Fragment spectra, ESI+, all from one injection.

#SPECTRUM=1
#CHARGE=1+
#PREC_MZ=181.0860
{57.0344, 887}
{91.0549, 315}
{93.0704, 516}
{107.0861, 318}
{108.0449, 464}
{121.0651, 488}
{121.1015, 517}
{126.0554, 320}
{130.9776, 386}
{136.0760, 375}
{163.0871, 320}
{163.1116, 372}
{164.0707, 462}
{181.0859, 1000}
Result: Ion C10H13O3+, likely [M+H]+ of C10H12O3; structure open. Confidence 0.76. Retention 731 s.
Fragment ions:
  m/z 181.0859 C10H13O3+ (precursor)
  m/z 121.0651 C8H9O+ loss of C2H4O2
  m/z 107.0861 C8H11+ loss of C2H2O3
  m/z 93.0704 C7H9+ loss of C3H4O3
  m/z 91.0549 C7H7+ loss of C3H6O3
  m/z 57.0344 C3H5O+ loss of C7H8O2

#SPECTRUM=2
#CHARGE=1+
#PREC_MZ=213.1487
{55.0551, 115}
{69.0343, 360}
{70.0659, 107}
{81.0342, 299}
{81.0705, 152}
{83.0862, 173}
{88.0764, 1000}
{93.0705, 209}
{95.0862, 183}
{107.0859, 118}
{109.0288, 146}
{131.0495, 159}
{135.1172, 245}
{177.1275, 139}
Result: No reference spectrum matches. No formula scored well. Losses from the precursor: 2 H2O to 177.1275. Fragments with one fitting formula: 135.1172 C10H15+, 107.0859 C8H11+, 95.0862 C7H11+, 93.0705 C7H9+, 83.0862 C6H11+, 81.0705 C6H9+, 81.0342 C5H5O+. Retention 731 s.

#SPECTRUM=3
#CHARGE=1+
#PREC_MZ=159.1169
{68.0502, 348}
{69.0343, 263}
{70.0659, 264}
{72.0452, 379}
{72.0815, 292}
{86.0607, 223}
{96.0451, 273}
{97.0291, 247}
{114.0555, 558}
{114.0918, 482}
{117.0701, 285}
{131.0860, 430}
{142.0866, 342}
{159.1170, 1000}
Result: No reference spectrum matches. No formula scored well. Losses from the precursor: C2H4 to 131.0860, C3H6 to 117.0701. Fragments with one fitting formula: 131.0860 C10H11+, 117.0701 C9H9+. Retention 731 s.

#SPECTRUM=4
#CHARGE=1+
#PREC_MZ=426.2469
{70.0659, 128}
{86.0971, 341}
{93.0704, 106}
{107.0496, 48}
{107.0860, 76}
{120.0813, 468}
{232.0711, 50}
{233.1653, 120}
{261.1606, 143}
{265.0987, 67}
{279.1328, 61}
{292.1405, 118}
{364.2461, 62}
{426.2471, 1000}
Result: Best ion formula, uncertain: C20H37NNaO7+. Another ion of the same compound would help confirm this. Confidence 0.68. Retention 733 s.
Fragment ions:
  m/z 426.2471 C20H37NNaO7+ (precursor)
  m/z 292.1405 C12H22NO7+ loss of C8H15Na
  m/z 120.0813 C8H10N+
  m/z 107.0860 C8H11+
  m/z 107.0496 C7H7O+
  m/z 93.0704 C7H9+
  m/z 86.0971 C5H12N+
  m/z 70.0659 C4H8N+

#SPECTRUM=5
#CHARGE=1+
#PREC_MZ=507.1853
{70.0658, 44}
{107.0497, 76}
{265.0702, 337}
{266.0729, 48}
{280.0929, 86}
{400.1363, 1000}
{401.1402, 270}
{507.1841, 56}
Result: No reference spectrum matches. Ranked ion formulas (unconfirmed): C24H26F3N4O5+ (score 0.09, explains 100%). Fragments with one fitting formula: 107.0497 C7H7O+. Retention 733 s.

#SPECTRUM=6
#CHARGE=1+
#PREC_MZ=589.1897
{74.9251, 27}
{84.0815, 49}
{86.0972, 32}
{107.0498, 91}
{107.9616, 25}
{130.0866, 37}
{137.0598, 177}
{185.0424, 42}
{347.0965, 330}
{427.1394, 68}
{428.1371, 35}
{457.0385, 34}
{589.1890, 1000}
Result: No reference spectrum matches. No formula scored well. Losses from the precursor: C6H10O5 to 427.1394. Fragments with one fitting formula: 130.0866 C6H12NO2+, 107.0498 C7H7O+, 86.0972 C5H12N+, 84.0815 C5H10N+. Retention 734 s.

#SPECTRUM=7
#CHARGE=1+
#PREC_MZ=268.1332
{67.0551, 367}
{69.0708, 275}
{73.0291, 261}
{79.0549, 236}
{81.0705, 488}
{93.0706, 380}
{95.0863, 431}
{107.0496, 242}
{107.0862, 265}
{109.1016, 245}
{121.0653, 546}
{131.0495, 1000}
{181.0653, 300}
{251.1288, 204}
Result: Best ion formula, uncertain: C17H18NO2+. Confidence 0.60. Retention 734 s.
Fragment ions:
  m/z 181.0653 C13H9O+ loss of C4H9NO
  m/z 131.0495 C9H7O+ loss of C8H11NO
  m/z 121.0653 C8H9O+ loss of C9H9NO
  m/z 109.1016 C8H13+ loss of C9H5NO2
  m/z 107.0862 C8H11+ loss of C9H7NO2
  m/z 107.0496 C7H7O+ loss of C10H11NO
  m/z 95.0863 C7H11+ loss of C10H7NO2
  m/z 93.0706 C7H9+ loss of C10H9NO2
  m/z 81.0705 C6H9+ loss of C11H9NO2
  m/z 79.0549 C6H7+ loss of C11H11NO2
  m/z 73.0291 C3H5O2+ loss of C14H13N
  m/z 69.0708 C5H9+ loss of C12H9NO2
  m/z 67.0551 C5H7+

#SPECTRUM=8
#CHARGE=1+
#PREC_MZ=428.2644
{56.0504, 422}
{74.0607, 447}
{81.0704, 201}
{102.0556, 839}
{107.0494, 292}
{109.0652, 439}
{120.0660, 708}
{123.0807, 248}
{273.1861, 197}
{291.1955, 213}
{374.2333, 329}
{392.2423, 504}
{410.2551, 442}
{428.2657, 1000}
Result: Best ion formula, uncertain: C22H38NO7+. Confidence 0.84. Retention 736 s.
Fragment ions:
  m/z 428.2657 C22H38NO7+ (precursor)
  m/z 410.2551 C22H36NO6+ loss of H2O
  m/z 374.2333 C22H32NO4+ loss of 3 H2O
  m/z 123.0807 C8H11O+
  m/z 120.0660 C4H10NO3+
  m/z 109.0652 C7H9O+
  m/z 107.0494 C7H7O+
  m/z 102.0556 C4H8NO2+
  m/z 81.0704 C6H9+
  m/z 74.0607 C3H8NO+
  m/z 56.0504 C3H6N+

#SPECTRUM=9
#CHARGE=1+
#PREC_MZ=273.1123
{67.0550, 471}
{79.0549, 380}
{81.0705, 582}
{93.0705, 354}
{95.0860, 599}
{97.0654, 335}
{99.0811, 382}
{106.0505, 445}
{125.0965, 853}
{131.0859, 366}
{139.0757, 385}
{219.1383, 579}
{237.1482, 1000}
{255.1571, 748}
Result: Best ion formula, uncertain: C16H17O4+. Confidence 0.71. Retention 737 s.
Fragment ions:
  m/z 139.0757 C8H11O2+ loss of C8H6O2
  m/z 131.0859 C10H11+ loss of C6H6O4
  m/z 125.0965 C8H13O+ loss of C8H4O3
  m/z 99.0811 C6H11O+ loss of C10H6O3
  m/z 97.0654 C6H9O+ loss of C10H8O3
  m/z 95.0860 C7H11+ loss of C9H6O4
  m/z 93.0705 C7H9+ loss of C9H8O4
  m/z 81.0705 C6H9+ loss of C10H8O4
  m/z 79.0549 C6H7+ loss of C10H10O4
  m/z 67.0550 C5H7+

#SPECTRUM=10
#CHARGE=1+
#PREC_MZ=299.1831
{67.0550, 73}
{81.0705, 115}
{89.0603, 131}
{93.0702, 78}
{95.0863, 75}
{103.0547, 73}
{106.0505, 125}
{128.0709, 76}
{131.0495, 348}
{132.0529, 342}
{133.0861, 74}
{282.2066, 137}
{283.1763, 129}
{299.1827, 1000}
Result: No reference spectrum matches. No formula scored well. Fragments with one fitting formula: 133.0861 C6H13O3+, 106.0505 C3H8NO3+, 103.0547 C8H7+, 95.0863 C7H11+, 93.0702 C7H9+, 89.0603 C4H9O2+, 81.0705 C6H9+, 67.0550 C5H7+. Commonly read as 133.0861 (polyethylene glycol unit), 89.0603 (polyethylene glycol unit), though other structures fit. Retention 738 s.

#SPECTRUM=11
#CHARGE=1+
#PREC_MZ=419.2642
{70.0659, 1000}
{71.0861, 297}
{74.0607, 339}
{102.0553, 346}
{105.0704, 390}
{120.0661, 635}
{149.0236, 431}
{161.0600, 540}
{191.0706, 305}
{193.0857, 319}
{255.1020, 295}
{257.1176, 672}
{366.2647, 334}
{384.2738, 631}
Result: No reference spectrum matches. No formula scored well. Fragments with one fitting formula: 149.0236 C8H5O3+, 120.0661 C4H10NO3+, 105.0704 C8H9+, 102.0553 C4H8NO2+, 74.0607 C3H8NO+, 71.0861 C5H11+, 70.0659 C4H8N+. Commonly read as 149.0236 (phthalate), 70.0659 (proline immonium), though other structures fit. Retention 740 s.

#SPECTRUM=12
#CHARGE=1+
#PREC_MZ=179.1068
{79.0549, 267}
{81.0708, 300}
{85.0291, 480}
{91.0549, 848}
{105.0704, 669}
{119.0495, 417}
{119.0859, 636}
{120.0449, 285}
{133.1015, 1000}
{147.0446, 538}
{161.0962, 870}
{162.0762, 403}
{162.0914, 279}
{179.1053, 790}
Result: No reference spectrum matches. No formula scored well. Losses from the precursor: H2O to 161.0962, CH2O2 to 133.1015, C2H4O2 to 119.0859. Fragments with one fitting formula: 133.1015 C10H13+, 119.0859 C9H11+, 105.0704 C8H9+, 91.0549 C7H7+, 85.0291 C4H5O2+, 79.0549 C6H7+. Commonly read as 91.0549 (benzyl or tropylium), though other structures fit. Retention 742 s.

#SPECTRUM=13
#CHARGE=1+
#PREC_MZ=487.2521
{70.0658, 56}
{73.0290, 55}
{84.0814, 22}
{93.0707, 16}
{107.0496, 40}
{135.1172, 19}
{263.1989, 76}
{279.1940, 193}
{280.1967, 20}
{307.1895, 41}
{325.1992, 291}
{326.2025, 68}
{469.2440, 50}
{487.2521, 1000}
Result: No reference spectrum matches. No formula scored well. Losses from the precursor: H2O to 469.2440, C6H10O5 to 325.1992, C6H12O6 to 307.1895. Fragments with one fitting formula: 135.1172 C10H15+, 107.0496 C7H7O+, 93.0707 C7H9+, 84.0814 C5H10N+, 73.0290 C3H5O2+, 70.0658 C4H8N+. Commonly read as 70.0658 (proline immonium), though other structures fit. Retention 743 s.

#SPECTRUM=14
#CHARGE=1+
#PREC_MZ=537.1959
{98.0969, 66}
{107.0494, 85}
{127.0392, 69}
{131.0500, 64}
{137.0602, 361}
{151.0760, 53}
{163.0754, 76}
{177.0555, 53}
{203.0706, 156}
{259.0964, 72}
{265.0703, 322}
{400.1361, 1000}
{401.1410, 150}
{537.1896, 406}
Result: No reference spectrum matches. No formula scored well. Fragments with one fitting formula: 151.0760 C9H11O2+, 127.0392 C6H7O3+, 107.0494 C7H7O+, 98.0969 C6H12N+. Retention 743 s.

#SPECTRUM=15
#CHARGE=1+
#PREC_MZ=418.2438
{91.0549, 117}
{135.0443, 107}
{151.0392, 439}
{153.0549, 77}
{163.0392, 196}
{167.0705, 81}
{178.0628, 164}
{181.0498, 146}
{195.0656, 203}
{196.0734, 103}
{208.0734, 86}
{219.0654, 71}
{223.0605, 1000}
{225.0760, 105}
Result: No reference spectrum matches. No formula scored well. Fragments with one fitting formula: 153.0549 C8H9O3+, 151.0392 C8H7O3+, 91.0549 C7H7+. Retention 744 s.

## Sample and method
Source: Cyrtopodium glutiniferum
Acquired on: Q Exactive Plus
Preparation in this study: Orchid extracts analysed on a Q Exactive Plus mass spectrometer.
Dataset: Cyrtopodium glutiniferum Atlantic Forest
